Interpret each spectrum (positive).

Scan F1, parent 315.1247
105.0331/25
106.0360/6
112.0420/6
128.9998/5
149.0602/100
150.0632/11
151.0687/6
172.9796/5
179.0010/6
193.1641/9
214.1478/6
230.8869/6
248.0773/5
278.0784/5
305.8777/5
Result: [M+H]+ of C18H18O5, probably Diethylene glycol dibenzoate, O=C(OCCOCCOC(=O)c1ccccc1)c1ccccc1. RT 1.6 min.
Candidates for C18H18O5 [M+H]+, with the chance of each: 86% Diethylene glycol dibenzoate, O=C(OCCOCCOC(=O)c1ccccc1)c1ccccc1; 14% other

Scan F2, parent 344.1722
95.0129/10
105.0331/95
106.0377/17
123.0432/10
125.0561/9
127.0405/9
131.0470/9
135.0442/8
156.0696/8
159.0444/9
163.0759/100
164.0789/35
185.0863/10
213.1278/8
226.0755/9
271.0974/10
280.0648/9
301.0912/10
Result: Ion formula probably C16H26NO7+. RT 1.9 min.

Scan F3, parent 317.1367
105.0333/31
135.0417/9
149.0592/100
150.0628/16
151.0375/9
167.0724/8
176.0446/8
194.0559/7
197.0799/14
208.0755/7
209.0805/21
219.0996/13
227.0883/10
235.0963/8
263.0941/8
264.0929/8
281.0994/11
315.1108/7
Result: C18H21O5+; most likely C18H20O5 as [M+H]+. No structure assigned. This scan alone may not settle the call. RT 2.3 min.

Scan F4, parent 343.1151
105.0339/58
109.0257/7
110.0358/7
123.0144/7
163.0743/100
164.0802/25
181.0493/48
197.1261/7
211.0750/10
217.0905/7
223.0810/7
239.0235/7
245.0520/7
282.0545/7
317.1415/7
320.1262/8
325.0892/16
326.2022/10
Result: Precursor loses C5H8O4 to 211.0750. Ion formula probably C19H19O6+. This scan alone may not settle the call. RT 2.6 min.

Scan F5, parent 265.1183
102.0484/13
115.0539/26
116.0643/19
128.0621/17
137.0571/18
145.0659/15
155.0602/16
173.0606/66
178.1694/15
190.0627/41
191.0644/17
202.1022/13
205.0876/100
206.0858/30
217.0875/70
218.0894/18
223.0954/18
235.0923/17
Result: Ion formula C13H17N2O4+; adduct and structure open. This scan alone may not settle the call. RT 3.6 min.

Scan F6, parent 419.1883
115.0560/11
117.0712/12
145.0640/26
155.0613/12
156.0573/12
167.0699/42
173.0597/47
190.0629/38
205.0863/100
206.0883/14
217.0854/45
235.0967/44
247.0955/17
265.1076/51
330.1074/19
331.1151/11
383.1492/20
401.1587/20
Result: Likely metal adduct ion. RT 3.6 min.

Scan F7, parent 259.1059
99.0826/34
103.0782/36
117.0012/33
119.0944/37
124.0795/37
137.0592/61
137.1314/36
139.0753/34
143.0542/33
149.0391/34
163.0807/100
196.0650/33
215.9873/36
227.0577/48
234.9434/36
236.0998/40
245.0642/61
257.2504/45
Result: Ion formula probably C12H16N2NaO3+. This ion alone may not settle the call. RT 4.2 min.

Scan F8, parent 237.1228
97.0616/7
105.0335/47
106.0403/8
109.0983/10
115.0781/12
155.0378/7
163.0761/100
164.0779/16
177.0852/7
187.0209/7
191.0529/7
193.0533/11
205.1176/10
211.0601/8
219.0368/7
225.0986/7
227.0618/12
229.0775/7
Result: Ion formula probably C12H17N2O3+. RT 4.2 min.

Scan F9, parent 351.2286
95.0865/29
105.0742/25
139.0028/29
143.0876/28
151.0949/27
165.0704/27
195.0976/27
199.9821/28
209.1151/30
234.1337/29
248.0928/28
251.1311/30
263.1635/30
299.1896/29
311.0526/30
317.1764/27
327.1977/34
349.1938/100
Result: Ion formula probably C22H32NaO2+. This ion alone may not settle the call. RT 4.4 min.

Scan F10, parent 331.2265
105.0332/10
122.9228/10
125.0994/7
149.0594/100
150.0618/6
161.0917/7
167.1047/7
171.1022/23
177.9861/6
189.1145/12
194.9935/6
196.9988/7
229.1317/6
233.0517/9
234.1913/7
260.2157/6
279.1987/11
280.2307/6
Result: Ion formula probably C21H31O3+. RT 4.7 min.

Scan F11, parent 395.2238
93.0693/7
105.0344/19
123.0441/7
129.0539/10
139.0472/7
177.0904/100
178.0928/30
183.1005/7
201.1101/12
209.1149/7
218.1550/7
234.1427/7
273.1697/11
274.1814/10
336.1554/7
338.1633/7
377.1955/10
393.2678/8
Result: Ion formula probably C25H31O4+. This scan alone may not settle the call. RT 5.3 min.

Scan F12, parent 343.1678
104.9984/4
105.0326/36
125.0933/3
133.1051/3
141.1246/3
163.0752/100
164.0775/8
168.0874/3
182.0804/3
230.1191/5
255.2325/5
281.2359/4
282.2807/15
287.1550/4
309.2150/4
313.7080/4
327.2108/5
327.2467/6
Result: Ion formula probably C19H23N2O4+. This scan alone may not settle the call. RT 5.5 min.

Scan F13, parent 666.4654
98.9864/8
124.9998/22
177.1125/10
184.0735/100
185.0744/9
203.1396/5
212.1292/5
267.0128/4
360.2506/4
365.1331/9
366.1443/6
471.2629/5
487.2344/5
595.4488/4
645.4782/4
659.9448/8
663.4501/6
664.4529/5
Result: Ion formula probably C34H69NO9P+. This scan alone may not settle the call. RT 6.4 min.

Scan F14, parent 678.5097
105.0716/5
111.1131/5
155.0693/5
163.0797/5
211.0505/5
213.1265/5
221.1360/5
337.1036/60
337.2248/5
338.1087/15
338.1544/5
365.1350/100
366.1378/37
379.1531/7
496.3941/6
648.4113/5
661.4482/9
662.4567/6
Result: Ion formula probably C36H73NO8P+. This scan alone may not settle the call. RT 6.4 min.

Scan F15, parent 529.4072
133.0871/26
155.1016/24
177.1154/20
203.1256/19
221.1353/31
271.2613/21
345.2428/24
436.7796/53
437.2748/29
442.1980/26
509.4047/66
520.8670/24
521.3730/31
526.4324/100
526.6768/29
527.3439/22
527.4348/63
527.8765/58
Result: Ion formula probably C30H57O7+. This ion alone may not settle the call. Some main peaks are unassigned, so the spectrum may be mixed. RT 6.5 min.

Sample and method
Organism: Homo sapiens
MS platform: maXis
Study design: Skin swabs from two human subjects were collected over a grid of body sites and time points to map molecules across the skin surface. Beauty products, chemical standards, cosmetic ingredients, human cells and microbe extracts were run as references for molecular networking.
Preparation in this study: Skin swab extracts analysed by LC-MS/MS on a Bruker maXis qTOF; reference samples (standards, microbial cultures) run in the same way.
Run details: material: skin swab
Dataset: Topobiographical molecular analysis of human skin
